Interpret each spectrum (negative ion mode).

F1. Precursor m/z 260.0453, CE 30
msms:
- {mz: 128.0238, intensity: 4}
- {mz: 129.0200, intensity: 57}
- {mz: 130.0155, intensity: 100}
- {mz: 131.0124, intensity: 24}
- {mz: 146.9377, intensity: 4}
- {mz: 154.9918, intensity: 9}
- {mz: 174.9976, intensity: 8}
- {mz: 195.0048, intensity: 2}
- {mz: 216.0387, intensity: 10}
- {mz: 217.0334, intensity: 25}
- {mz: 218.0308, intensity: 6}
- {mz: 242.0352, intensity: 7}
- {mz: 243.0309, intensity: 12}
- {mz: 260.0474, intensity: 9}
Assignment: Unknown. Elutes at 490 s.

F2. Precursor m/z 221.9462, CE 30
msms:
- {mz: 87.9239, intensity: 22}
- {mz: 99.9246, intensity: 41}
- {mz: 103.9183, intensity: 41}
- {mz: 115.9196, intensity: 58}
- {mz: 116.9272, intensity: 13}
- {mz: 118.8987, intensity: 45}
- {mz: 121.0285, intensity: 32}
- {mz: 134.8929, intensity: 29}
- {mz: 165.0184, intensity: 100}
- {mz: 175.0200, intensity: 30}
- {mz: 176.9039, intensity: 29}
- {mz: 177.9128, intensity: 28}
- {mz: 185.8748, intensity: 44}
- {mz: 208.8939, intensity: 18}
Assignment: Likely inorganic or metal-containing ion. Elutes at 500 s.

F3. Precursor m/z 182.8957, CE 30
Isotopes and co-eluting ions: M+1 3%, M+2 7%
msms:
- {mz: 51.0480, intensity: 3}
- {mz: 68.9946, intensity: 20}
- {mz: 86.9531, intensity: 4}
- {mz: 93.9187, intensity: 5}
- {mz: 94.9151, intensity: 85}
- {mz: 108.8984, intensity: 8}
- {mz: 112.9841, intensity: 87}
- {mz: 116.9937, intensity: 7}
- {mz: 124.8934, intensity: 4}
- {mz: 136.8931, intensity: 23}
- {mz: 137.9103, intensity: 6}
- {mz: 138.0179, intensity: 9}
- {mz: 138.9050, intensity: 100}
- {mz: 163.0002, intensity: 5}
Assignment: Likely inorganic or metal-containing ion. Elutes at 503 s.

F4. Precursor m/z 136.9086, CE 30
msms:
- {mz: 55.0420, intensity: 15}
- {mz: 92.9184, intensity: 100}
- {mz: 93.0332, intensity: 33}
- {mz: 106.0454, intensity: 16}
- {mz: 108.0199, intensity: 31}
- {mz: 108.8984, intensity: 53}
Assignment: Likely inorganic or metal-containing ion. Elutes at 507 s.

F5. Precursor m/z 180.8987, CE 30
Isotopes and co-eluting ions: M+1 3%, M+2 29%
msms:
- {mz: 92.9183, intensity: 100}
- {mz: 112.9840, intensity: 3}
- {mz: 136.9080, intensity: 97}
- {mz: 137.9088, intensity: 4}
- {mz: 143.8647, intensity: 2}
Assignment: Likely inorganic or metal-containing ion. Elutes at 511 s.

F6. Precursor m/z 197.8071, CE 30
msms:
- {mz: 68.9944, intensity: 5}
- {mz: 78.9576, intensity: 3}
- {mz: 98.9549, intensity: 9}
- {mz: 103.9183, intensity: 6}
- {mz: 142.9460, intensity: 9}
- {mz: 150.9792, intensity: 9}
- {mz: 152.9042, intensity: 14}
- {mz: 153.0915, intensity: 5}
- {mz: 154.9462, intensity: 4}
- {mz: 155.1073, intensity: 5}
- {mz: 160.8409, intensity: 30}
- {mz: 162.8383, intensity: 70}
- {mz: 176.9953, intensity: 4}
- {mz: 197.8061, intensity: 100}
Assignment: Likely inorganic or metal-containing ion. Elutes at 513 s.

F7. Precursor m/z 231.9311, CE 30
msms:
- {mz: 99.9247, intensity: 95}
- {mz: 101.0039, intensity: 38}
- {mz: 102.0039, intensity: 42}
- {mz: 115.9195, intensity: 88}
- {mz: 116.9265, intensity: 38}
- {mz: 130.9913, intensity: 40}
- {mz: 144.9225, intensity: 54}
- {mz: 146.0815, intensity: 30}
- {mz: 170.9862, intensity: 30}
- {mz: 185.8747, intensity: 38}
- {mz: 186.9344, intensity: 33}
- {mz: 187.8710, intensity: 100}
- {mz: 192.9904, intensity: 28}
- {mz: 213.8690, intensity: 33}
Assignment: Likely inorganic or metal-containing ion. Elutes at 515 s.

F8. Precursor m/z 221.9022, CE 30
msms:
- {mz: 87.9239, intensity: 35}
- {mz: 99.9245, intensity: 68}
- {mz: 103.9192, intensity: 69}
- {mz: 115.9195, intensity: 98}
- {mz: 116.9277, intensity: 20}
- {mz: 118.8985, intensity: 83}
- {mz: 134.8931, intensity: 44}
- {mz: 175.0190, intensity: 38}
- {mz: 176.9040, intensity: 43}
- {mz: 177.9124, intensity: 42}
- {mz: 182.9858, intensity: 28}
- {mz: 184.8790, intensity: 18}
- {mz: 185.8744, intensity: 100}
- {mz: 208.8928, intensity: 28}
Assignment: Likely inorganic or metal-containing ion. Elutes at 517 s.

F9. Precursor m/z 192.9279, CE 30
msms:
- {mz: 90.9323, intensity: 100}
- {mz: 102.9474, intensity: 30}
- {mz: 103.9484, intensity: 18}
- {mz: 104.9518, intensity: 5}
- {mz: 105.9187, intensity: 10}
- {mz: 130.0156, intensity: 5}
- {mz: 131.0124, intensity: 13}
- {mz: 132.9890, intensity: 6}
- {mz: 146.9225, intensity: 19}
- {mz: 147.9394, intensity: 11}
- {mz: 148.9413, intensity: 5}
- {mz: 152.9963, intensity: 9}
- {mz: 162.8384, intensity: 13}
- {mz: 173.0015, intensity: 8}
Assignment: Likely inorganic or metal-containing ion. Elutes at 517 s.

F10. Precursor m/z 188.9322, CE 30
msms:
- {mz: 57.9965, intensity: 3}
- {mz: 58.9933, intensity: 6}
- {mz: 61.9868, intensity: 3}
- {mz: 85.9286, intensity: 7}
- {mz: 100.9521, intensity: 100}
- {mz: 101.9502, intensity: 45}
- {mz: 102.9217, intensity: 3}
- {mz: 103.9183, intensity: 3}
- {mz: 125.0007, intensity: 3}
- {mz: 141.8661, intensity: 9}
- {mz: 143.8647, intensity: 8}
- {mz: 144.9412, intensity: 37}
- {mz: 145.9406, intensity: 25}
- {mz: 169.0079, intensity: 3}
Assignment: Likely inorganic or metal-containing ion. Elutes at 520 s.

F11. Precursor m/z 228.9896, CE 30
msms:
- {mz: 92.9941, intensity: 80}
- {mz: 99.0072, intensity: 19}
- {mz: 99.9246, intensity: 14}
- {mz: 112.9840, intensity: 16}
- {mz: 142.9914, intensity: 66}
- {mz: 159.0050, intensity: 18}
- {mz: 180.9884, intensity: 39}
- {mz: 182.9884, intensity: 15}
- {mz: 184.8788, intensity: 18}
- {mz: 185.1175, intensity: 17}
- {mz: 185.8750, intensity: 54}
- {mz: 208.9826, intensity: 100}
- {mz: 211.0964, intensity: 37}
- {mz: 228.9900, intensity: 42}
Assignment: Losses from the precursor: HF to 208.9826. Elutes at 535 s.

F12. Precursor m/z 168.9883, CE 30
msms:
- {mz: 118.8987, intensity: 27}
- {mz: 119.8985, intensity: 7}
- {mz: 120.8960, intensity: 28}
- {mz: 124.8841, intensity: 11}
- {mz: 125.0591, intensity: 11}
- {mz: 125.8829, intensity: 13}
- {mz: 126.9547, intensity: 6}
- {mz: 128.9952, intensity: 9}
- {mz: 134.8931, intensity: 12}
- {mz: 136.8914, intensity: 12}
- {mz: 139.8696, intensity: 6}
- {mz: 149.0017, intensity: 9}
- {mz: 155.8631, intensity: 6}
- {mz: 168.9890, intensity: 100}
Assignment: Likely inorganic or metal-containing ion. Elutes at 541 s.

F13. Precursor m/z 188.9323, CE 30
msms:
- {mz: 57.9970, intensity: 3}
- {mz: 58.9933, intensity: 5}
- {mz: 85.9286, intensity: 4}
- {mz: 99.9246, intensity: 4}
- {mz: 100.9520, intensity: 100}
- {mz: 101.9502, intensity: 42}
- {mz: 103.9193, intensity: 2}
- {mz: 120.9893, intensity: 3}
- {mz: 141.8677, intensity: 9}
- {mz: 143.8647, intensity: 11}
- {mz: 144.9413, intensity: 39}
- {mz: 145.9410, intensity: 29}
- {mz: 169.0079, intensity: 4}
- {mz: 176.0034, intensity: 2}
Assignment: Likely inorganic or metal-containing ion. Elutes at 542 s.

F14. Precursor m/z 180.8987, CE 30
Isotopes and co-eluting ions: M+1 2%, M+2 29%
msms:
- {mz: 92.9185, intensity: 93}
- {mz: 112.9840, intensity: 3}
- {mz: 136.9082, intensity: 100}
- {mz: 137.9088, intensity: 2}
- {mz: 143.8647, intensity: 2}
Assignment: Likely inorganic or metal-containing ion. Elutes at 543 s.

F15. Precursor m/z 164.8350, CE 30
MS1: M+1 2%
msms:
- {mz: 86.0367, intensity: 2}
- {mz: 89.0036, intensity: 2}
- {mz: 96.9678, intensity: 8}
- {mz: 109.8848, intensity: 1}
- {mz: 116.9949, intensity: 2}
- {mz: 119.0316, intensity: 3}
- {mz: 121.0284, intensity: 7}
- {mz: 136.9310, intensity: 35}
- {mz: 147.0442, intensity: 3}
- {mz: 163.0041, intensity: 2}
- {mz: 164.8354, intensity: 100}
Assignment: Likely inorganic or metal-containing ion. Elutes at 543 s.

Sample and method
Source: Homo sapiens
MS platform: Agilent 6545 QTOF
Study design: Metabolomic profiling of triple-negative breast cancer MDA-MB-231 cells with or without knockdown of the histone demethylase KDM2B. Control (empty vector) and shKDM2B cells were compared, with four biological replicates each, in positive and negative ionization modes.
Strain: MDA-MB-231
Genotype: control (empty vector)
Material: breast cancer cells
Extract: 80% methanol
Sample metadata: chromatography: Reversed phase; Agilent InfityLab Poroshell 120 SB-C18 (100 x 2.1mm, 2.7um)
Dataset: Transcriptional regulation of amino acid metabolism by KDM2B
